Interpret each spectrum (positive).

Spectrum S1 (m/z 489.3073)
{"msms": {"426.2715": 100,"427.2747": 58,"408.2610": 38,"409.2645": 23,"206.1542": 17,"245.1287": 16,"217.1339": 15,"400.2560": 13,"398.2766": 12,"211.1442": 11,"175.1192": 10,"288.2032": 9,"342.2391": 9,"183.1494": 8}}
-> C26H41N4O5+; most likely C26H40N4O5 as [M+H]+. No structure assigned. tR 228 s.

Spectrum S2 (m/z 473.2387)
{"msms": {"158.0967": [100, "C11H12N+"],"244.0818": [81, "C10H14NO6+"],"298.1918": [65, "C18H24N3O+"],"325.1760": [63, "C16H25N2O5+"],"228.1234": [55, "C11H18NO4+"],"243.1342": [54, "C11H19N2O4+"],"185.1075": [50, "C12H13N2+"],"225.1237": [42, "C11H17N2O3+"],"229.1550": [37, "C11H21N2O3+"],"129.1024": 33,"231.1707": [32, "C11H23N2O3+"],"148.0606": [29, "C5H10NO4+"],"196.0761": [28, "C13H10NO+"],"215.1395": [24, "C10H19N2O3+"]}}
-> C24H33N4O6+; most likely C24H32N4O6 as [M+H]+. No structure assigned. This scan alone may not settle the call. tR 182 s.

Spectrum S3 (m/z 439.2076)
{"msms": {"136.0759": [100, "C8H10NO+"],"373.1761": [79, "C20H25N2O5+ loss of CH6O3"],"166.0535": [52, "C11H6N2+•"],"337.1875": [43, "C18H27NO5+•"],"403.1882": [40, "C21H27N2O6+ loss of 2 H2O"],"110.0715": 36,"129.1024": 35,"421.1978": [34, "C21H29N2O7+ loss of H2O"],"156.0771": 34,"266.1138": 30,"295.1655": [30, "C15H23N2O4+"],"297.1443": [28, "C14H21N2O5+"],"246.1239": 25,"259.1443": [22, "C15H19N2O2+"]}}
-> Tentative composition C21H31N2O8+. This ion alone may not settle the call. tR 93 s.

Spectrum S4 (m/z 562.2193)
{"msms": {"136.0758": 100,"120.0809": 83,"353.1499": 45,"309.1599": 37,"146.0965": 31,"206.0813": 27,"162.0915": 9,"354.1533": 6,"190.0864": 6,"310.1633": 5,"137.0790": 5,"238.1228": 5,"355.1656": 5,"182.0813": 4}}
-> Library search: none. Tentative formulas, best first: C30H32N3O8+ (score 0.16, explains 97%). Small ions: 146.0965 C10H12N+, 136.0758 C8H10NO+. Often a marker: 136.0758 (tyrosine immonium); isomers are possible. tR 229 s.

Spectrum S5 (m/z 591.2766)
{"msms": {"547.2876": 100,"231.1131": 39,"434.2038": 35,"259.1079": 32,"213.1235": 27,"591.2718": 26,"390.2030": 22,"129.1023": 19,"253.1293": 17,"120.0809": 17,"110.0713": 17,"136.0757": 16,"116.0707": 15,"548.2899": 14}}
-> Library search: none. No formula scored well. Neutral losses: CO2 to 547.2876. Small ions: 136.0757 C8H10NO+, 116.0707 C5H10NO2+, 110.0713 C5H8N3+. Often a marker: 136.0757 (tyrosine immonium), 110.0713 (histidine immonium); isomers are possible. tR 185 s.

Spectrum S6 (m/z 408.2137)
{"msms": {"129.1024": 100,"120.0809": 94,"147.1129": [84, "C6H15N2O2+"],"294.1817": [79, "C15H24N3O3+"],"408.2130": [58, "C20H30N3O6+ (precursor)"],"199.1807": [58, "C11H23N2O+"],"323.1969": [53, "C17H27N2O4+ loss of C3H3NO2"],"130.0865": [49, "C6H12NO2+"],"110.0714": [36, "C5H8N3+"],"225.1237": [35, "C11H17N2O3+"],"189.0759": [27, "C8H13O5+"],"263.1394": [24, "C14H19N2O3+"],"233.1652": [19, "C14H21N2O+"],"136.0759": [18, "C8H10NO+"]}}
-> C20H30N3O6+; most likely C20H29N3O6 as [M+H]+. No structure assigned. tR 144 s.

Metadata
Source: Chitinophaga sp. CF118
Mass spectrometer: Q Exactive
Medium: R2A
Method: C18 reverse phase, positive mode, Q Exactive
Strain: Chitinophaga sp. CF118
Extract: methanol-water (1:1)
Material: culture supernatant
Dataset: Populus trees 153 microbial isolates
